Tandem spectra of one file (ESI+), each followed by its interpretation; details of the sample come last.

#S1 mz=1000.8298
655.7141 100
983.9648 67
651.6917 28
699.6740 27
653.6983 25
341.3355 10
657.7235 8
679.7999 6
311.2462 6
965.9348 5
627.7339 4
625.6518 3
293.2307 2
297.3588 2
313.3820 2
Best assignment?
Best ion formula, uncertain: C65H110NO6+. Elutes at 70.8 min.

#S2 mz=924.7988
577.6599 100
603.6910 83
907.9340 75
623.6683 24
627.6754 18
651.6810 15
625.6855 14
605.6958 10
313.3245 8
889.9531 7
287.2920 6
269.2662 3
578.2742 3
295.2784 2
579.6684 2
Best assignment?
Main product ions: 651.6810 C47H87+, 623.6683 C42H87O2+. Best ion formula, uncertain: C59H106NO6+. Elutes at 70.7 min.

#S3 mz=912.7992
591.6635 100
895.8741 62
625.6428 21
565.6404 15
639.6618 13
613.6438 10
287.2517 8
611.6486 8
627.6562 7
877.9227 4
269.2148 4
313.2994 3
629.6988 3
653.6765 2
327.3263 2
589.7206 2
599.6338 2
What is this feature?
Best ion formula, uncertain: C58H106NO6+. A better scan would help confirm this. Elutes at 70.8 min.

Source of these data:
Source: Papio anubis
MS platform: LTQ Orbitrap Velos (Thermo Scientific)
Material: fetal cardiac tissue
Project: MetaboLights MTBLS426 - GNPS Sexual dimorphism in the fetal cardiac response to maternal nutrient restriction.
Tags: Papio anubis
